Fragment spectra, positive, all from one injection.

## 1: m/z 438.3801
59.0613[19]
60.0815[7]
89.0604[29]
102.1283[100]
103.1317[3]
133.0862[15]
239.1491[24] "C10H23O6+"
Annotation?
Tentative composition C23H52NO6+. Class: Organooxygen compounds. Confidence 0.76. RT 5.0 min.

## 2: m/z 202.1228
173.0837[1]
174.0916[42] "C11H12NO+ (loss of C2H4)"
175.0950[4]
202.1229[100] "precursor"
What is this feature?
Tentatively 6-ethoxy-2,4-dimethylquinoline, CCOc1ccc2nc(C)cc(C)c2c1 (C13H15NO, [M+H]+). Class: Quinolines and derivatives. Confidence 0.67. RT 5.0 min.
Possible structures for C13H15NO [M+H]+ (probability): 6-ethoxy-2,4-dimethylquinoline, CCOc1ccc2nc(C)cc(C)c2c1, p=67%; something else, p=33%

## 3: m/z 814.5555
59.0611[15]
83.0494[3]
86.0972[44] "C5H12N+"
91.9327[23]
104.1073[5] "C5H14NO+"
146.9819[33] "C2H5NaO4P+"
184.0730[22]
189.0309[5]
245.0954[5]
631.4916[100]
632.4930[30]
738.0445[3]
755.4852[29] "C39H73NaO10P+ (loss of C3H9N)"
814.5573[70] "precursor"
Annotation?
Tentatively the lipid PC 34:1;O2 (C42H82NO10P, [M+Na]+). This scan alone may not settle the call. Confidence 0.67. RT 5.0 min.

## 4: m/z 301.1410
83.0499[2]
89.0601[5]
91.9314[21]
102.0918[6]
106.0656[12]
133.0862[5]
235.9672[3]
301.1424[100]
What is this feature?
Small ions: 106.0656 C7H8N+, 89.0601 C4H9O2+. Commonly read as 89.0601 (polyethylene glycol unit), though other structures fit. RT 4.9 min.

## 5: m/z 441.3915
57.0708[41] "C4H9+"
59.0613[100]
71.0863[53] "C5H11+"
81.0708[7] "C6H9+"
85.0291[10] "C4H5O2+"
85.1016[26] "C6H13+"
88.1127[85]
89.0604[7]
91.9326[40]
95.0866[7] "C7H11+"
101.0604[38] "C5H9O2+"
111.0444[33] "C6H7O2+"
129.0551[44] "C6H9O3+"
147.0655[30] "C6H11O4+"
Which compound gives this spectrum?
C27H53O4+; most likely C27H52O4 as [M+H]+. No structure assigned. Class: Fatty Acyls. Confidence 0.88. RT 5.0 min.
Possible structures for C27H52O4 [M+H]+ (probability): CCCCCCCCCCCCCOC(=O)CCCCC(=O)OCCCCCCCC (in silico), p=14%; something else, p=86%

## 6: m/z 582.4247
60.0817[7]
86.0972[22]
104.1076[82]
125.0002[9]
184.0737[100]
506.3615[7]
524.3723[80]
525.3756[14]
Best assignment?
Small ions: 104.1076 C5H14NO+, 86.0972 C5H12N+, 60.0817 C3H10N+. Commonly read as 104.1076 (choline), though other structures fit. RT 5.0 min.

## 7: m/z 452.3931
57.0706[6] "C4H9+"
59.0611[16]
73.0291[10] "C3H5O2+"
89.0604[96]
90.0638[3]
91.9310[13]
133.0862[50]
151.0967[4]
155.0707[4]
177.1120[5]
239.1492[100] "C10H23O6+"
240.1521[5]
317.1955[3]
407.3351[5]
Identity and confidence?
Tentatively CCCCCCCCCCCCCCOCCOCCOCCOCCOCCO or a related isomer (C24H50O6, [M+NH4]+). Class: Organooxygen compounds. Confidence 0.57. RT 5.0 min.
Possible structures for C24H50O6 [M+NH4]+ (probability): CCCCCCCCCCCCCCOCCOCCOCCOCCOCCO, p=57%; something else, p=43%

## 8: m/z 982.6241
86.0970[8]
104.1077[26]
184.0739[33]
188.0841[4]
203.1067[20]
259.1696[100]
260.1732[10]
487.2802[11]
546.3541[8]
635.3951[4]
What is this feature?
Small ions: 104.1077 C5H14NO+, 86.0970 C5H12N+. Commonly read as 104.1077 (choline), though other structures fit. RT 5.0 min.

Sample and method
Source: Homo sapiens
Acquired on: Q-Exactive
Preparation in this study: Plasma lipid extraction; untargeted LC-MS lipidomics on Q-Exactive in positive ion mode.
Run details: method: positive mode LC-MS, Q-Exactive; material: plasma; clinical group: normal control
Data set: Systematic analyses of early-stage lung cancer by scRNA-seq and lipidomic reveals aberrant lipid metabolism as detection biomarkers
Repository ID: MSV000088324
